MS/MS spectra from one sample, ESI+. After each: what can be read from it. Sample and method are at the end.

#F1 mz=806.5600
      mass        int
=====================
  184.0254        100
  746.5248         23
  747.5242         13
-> Ion formula probably C46H81NO8P+. This scan alone may not settle the call. Elutes at 38.3 min.

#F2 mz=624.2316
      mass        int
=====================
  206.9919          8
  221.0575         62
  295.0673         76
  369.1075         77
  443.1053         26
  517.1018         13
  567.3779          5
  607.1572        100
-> Likely siloxane background ion. This scan alone may not settle the call. Confidence 0.93. Elutes at 52.9 min.

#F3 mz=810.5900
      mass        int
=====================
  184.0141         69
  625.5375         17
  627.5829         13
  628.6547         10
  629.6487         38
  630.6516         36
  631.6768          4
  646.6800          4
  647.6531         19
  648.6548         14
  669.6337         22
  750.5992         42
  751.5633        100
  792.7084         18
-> Ion formula probably C46H85NO8P+. This scan alone may not settle the call. Elutes at 54.3 min.

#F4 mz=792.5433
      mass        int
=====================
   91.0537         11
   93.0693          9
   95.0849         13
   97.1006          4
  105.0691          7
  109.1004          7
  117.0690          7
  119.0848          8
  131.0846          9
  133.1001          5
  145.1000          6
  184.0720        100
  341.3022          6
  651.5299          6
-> Ion formula probably C45H79NO8P+. Confidence 0.85. Elutes at 44.4 min.
Assigned peaks: 91.0537: C7H7+; 93.0693: C7H9+; 95.0849: C7H11+; 97.1006: C7H13+; 105.0691: C8H9+; 109.1004: C8H13+; 117.0690: C9H9+; 119.0848: C9H11+; 131.0846: C10H11+; 133.1001: C10H13+; 145.1000: C11H13+; 184.0720: C5H15NO4P+; 341.3022: C21H41O3+; 651.5299: C43H71O4+

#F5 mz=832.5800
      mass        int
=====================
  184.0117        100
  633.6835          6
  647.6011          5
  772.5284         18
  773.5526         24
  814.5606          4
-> Tentatively the lipid PC 38:4 (C46H84NO8P, [M+Na]+). This ion alone may not settle the call. Confidence 0.60. Elutes at 40.0 min.
Assigned peaks: 184.0117: C5H8NNaO3P+; 772.5284: C44H78NaO7P+•

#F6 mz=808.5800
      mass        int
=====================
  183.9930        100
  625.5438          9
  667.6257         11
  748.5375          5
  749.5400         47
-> Tentatively the lipid PC 38:5 (C46H82NO8P, [M+H]+). Confidence 0.64. Elutes at 50.8 min.
Assigned peaks: 749.5400: C44H78O7P+

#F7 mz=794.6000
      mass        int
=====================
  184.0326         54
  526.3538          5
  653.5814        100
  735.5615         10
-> Ion formula probably C46H85NO7P+. Confidence 0.81. Elutes at 48.4 min.
Assigned peaks: 653.5814: C44H77O3+; 735.5615: C44H80O6P+

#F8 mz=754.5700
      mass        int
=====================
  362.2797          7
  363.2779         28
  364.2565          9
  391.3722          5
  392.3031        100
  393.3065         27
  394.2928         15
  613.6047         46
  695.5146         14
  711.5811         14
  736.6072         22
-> Ion formula probably C43H81NO7P+. Confidence 0.53. Elutes at 54.0 min.
Assigned peaks: 362.2797: C19H41NO3P+; 394.2928: C23H40NO4+

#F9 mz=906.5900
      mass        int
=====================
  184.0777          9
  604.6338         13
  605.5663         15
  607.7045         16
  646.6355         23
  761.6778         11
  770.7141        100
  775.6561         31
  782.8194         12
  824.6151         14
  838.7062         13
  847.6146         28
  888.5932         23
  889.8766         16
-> Ion formula probably C47H87NO13P+. What was isolated is the M+2 isotope of that ion. Elutes at 54.7 min.

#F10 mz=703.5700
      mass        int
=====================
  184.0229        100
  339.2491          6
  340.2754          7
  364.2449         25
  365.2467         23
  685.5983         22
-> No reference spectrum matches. Formula candidates: C39H80N2O6P+ (85% of fragment height). The first would be C39H79N2O6P as [M+H]+. Elutes at 56.0 min.

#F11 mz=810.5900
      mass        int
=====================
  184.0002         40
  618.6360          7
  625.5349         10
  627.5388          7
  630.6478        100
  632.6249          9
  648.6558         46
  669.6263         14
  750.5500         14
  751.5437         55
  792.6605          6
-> Tentatively the lipid PC 38:4 (C46H84NO8P, [M+H]+). This scan alone may not settle the call. Confidence 0.54. Elutes at 55.7 min.
Assigned peaks: 184.0002: C3H7NO6P+; 630.6478: C43H84NO+; 750.5500: C44H79O7P+•; 751.5437: C43H78NO7P+•

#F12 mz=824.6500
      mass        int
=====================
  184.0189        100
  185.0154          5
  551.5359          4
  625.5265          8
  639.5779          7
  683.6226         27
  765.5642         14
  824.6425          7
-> Ion formula probably C48H91NO7P+. This scan alone may not settle the call. Much of the strong signal is not assigned to this ion. Elutes at 52.0 min.

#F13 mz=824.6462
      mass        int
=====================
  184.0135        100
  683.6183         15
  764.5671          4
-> Ion formula probably C48H91NO7P+. This scan alone may not settle the call. Confidence 0.80. Elutes at 54.1 min.

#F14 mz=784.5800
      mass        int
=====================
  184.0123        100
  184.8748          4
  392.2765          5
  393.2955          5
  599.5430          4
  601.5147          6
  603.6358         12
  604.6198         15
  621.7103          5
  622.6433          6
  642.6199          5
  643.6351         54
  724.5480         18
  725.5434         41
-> Ion formula probably C44H83NO8P+. Confidence 0.60. Elutes at 54.4 min.
Assigned peaks: 392.2765: C23H38NO4+; 393.2955: C24H41O4+; 601.5147: C39H69O4+; 725.5434: C42H78O7P+

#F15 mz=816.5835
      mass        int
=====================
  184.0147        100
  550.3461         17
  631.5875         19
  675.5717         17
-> Tentatively the lipid PC 40:6 (C48H84NO8P, [M+H-H2O]+). Confidence 0.65. Elutes at 39.8 min.
Assigned peaks: 184.0147: C7H7NO3P+

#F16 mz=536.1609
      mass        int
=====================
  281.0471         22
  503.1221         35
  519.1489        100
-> Likely siloxane background ion. This scan alone may not settle the call. Confidence 0.90. Elutes at 43.3 min.

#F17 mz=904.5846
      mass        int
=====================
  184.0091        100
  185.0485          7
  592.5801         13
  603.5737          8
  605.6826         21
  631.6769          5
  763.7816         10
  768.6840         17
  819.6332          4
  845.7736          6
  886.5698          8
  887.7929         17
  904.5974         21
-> Ion formula probably C47H87NO13P+. This scan alone may not settle the call. Elutes at 57.1 min.

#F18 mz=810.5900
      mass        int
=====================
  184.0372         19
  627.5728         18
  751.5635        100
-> The ion is C46H85NO8P+. This scan alone may not settle the call. Elutes at 49.9 min.

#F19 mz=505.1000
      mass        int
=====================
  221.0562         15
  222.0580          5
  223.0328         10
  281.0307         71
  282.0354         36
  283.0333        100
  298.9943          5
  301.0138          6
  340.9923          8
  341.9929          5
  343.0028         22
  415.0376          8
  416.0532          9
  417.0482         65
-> Likely siloxane background ion. This scan alone may not settle the call. Confidence 0.89. Elutes at 41.4 min.

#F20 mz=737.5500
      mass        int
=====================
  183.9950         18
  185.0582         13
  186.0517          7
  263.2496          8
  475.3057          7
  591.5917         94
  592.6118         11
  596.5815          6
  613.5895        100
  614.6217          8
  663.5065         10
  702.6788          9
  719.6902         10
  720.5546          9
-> Ion formula probably C42H78N2O6P+. This scan alone may not settle the call. Elutes at 54.3 min.

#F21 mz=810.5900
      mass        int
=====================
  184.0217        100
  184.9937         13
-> Ion formula probably C46H85NO8P+. This scan alone may not settle the call. Elutes at 40.2 min.

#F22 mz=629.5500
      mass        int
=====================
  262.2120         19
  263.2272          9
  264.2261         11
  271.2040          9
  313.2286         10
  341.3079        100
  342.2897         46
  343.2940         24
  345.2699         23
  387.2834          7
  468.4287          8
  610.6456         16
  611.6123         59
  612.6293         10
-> Ion formula probably C41H73O4+. This scan alone may not settle the call. Elutes at 55.0 min.

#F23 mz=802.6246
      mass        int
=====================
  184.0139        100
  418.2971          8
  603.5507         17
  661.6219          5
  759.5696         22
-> Ion formula probably C45H89NO8P+. This scan alone may not settle the call. Confidence 0.65. Elutes at 51.9 min.
Assigned peaks: 184.0139: C7H7NO3P+; 661.6219: C40H86O4P+

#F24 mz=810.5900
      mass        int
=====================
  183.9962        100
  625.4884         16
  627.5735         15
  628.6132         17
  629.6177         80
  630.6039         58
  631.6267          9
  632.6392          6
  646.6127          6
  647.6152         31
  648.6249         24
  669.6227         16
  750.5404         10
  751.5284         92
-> Ion formula probably C46H85NO8P+. This scan alone may not settle the call. Confidence 0.74. Elutes at 53.3 min.
Assigned peaks: 625.4884: C37H70O5P+; 629.6177: C43H81O2+; 648.6249: C42H82NO3+; 750.5404: C43H77NO7P+

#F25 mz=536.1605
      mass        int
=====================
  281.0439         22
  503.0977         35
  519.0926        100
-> Likely siloxane background ion. This scan alone may not settle the call. Confidence 0.93. Elutes at 44.6 min.

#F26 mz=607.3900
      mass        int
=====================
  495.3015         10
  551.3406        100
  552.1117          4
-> Ion formula probably C38H56O4P+. This scan alone may not settle the call. Elutes at 52.6 min.

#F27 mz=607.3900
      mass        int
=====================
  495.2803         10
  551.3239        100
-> Ion C38H56O4P+, likely [M+H]+ of C38H55O4P; structure open. This scan alone may not settle the call. Confidence 0.70. Elutes at 51.5 min.
Candidates for C38H55O4P [M+H]+, with the chance of each: 9% CC(C)(C)c1ccc(OP(=O)(Oc2ccc(C(C)(C)C)cc2C(C)(C)C)Oc2ccc(C(C)(C)C)cc2C(C)(C)C)cc1 (in silico); 4% (2-tert-butylphenyl) bis(2,4-ditert-butylphenyl) phosphate, CC(C)(C)c1ccc(OP(=O)(Oc2ccccc2C(C)(C)C)Oc2ccc(C(C)(C)C)cc2C(C)(C)C)c(C(C)(C)C)c1; 87% not listed
Assigned peaks: 551.3239: C34H48O4P+

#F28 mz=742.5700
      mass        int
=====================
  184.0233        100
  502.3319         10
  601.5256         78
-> Ion formula probably C42H81NO7P+. Elutes at 42.0 min.

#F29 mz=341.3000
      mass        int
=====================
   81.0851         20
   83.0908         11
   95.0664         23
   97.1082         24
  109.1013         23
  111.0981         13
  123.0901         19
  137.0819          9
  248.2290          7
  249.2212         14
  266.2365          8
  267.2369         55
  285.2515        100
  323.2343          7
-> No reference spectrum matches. Formula: undetermined. Low-mass fragments fit 123.0901 C7H11N2+, 109.1013 C8H13+. Elutes at 57.2 min.

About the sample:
Organism or sample type: Homo sapiens
Mass spectrometer: LTQ Orbitrap Velos
Preparation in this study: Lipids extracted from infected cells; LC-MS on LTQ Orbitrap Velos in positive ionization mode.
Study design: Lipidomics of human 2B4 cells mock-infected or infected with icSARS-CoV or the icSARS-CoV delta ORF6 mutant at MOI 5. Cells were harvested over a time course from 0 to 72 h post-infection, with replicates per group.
Treatment: icSARS-CoV infection
Time: 0 h post-infection
Strain: 2B4
Dose: MOI 5
Material: cells
Method: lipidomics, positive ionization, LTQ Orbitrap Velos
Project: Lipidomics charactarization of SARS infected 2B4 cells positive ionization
